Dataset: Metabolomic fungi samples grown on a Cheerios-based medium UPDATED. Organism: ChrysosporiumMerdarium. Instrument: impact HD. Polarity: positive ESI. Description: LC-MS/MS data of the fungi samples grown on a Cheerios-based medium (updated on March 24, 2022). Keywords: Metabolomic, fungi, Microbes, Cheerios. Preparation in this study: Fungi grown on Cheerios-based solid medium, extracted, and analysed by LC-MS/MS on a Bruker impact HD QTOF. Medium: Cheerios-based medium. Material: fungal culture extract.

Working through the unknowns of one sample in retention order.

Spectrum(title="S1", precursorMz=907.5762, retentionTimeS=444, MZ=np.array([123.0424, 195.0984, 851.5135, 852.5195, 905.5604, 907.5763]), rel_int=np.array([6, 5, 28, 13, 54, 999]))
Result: Best ion formula, uncertain: C48H84NaO14+. This scan alone may not settle the call.

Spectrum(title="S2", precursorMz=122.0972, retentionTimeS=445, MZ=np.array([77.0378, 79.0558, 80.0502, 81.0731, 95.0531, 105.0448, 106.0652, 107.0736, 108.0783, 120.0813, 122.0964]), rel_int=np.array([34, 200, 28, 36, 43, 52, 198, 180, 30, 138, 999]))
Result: C8H12N+; most likely C8H11N as [M+H]+. No structure assigned.

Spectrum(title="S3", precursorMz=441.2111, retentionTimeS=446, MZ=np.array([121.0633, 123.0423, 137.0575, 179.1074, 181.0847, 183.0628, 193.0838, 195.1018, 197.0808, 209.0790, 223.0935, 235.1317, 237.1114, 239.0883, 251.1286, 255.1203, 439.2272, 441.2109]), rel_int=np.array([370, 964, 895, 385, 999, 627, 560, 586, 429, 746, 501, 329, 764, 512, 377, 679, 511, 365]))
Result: C20H34NaO9+; most likely C20H34O9 as [M+Na]+. No structure assigned. This scan alone may not settle the call. Confidence 0.74.
Assigned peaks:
- m/z 121.0633 C6H10NaO+
- m/z 179.1074 C11H15O2+
- m/z 181.0847 C8H14NaO3+
- m/z 183.0628 C7H12NaO4+
- m/z 193.0838 C9H14NaO3+
- m/z 195.1018 C11H15O3+
- m/z 197.0808 C10H13O4+
- m/z 223.0935 C10H16NaO4+
- m/z 235.1317 C12H20NaO3+
- m/z 239.0883 C10H16NaO5+
- m/z 251.1286 C14H19O4+
- m/z 255.1203 C11H20NaO5+
- m/z 441.2109 C20H34NaO9+ (precursor)

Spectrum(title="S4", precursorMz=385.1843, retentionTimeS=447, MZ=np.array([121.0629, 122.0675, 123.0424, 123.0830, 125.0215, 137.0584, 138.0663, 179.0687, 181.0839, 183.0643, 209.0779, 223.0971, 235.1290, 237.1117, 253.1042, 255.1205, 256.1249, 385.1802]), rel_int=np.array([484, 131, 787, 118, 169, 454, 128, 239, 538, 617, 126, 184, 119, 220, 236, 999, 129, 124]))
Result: Best ion formula, uncertain: C17H30NaO8+. Confidence 0.60.
Assigned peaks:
- m/z 121.0629 C6H10NaO+
- m/z 125.0215 C4H6NaO3+
- m/z 179.0687 C8H12NaO3+
- m/z 181.0839 C8H14NaO3+
- m/z 183.0643 C7H12NaO4+
- m/z 237.1117 C11H18NaO4+
- m/z 253.1042 C11H18NaO5+
- m/z 255.1205 C11H20NaO5+
- m/z 385.1802 C17H30NaO8+ (precursor)

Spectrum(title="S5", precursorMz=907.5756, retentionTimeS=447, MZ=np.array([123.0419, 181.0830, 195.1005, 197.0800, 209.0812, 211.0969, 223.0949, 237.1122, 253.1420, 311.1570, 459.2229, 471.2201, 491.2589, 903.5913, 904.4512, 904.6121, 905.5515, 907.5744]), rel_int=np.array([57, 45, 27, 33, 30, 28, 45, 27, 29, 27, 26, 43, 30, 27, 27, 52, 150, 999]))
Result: Best ion formula, uncertain: C48H84NaO14+. This scan alone may not settle the call. Confidence 0.72.
Assigned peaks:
- m/z 181.0830 C8H14NaO3+
- m/z 195.1005 C9H16NaO3+
- m/z 197.0800 C8H14NaO4+
- m/z 211.0969 C11H15O4+
- m/z 223.0949 C10H16NaO4+
- m/z 237.1122 C13H17O4+
- m/z 253.1420 C12H22NaO4+
- m/z 907.5744 C48H84NaO14+ (precursor)

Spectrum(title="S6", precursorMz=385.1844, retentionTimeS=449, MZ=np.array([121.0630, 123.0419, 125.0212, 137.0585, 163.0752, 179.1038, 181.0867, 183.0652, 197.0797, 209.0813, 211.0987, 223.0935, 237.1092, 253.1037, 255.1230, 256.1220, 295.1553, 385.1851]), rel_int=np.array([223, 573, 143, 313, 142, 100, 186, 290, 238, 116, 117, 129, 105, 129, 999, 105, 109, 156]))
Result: Best ion formula, uncertain: C17H30NaO8+. Confidence 0.60.
Assigned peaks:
- m/z 121.0630 C6H10NaO+
- m/z 125.0212 C4H6NaO3+
- m/z 163.0752 C10H11O2+
- m/z 179.1038 C9H16NaO2+
- m/z 181.0867 C10H13O3+
- m/z 183.0652 C9H11O4+
- m/z 197.0797 C8H14NaO4+
- m/z 223.0935 C10H16NaO4+
- m/z 237.1092 C11H18NaO4+
- m/z 253.1037 C11H18NaO5+
- m/z 255.1230 C13H19O5+
- m/z 295.1553 C16H23O5+
- m/z 385.1851 C17H30NaO8+ (precursor)

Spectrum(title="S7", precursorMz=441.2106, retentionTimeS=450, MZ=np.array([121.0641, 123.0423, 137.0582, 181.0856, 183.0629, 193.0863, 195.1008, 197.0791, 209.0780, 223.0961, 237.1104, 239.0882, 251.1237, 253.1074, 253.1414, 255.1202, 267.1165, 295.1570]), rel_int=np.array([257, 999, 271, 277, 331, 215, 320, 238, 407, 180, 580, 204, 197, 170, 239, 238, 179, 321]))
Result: C20H34NaO9+; most likely C20H34O9 as [M+Na]+. No structure assigned. This scan alone may not settle the call. Confidence 0.81.
Assigned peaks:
- m/z 121.0641 C8H9O+
- m/z 181.0856 C10H13O3+
- m/z 183.0629 C7H12NaO4+
- m/z 193.0863 C11H13O3+
- m/z 195.1008 C9H16NaO3+
- m/z 197.0791 C8H14NaO4+
- m/z 237.1104 C11H18NaO4+
- m/z 239.0882 C10H16NaO5+
- m/z 253.1074 C13H17O5+
- m/z 253.1414 C12H22NaO4+
- m/z 255.1202 C11H20NaO5+

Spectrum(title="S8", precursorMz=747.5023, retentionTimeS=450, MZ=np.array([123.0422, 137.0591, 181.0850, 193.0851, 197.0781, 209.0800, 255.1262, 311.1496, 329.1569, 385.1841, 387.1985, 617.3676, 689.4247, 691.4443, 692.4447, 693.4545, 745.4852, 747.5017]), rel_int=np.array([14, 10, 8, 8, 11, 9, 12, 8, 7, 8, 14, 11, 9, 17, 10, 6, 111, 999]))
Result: Formula candidates: C41H72NaO10+, score 0.11.
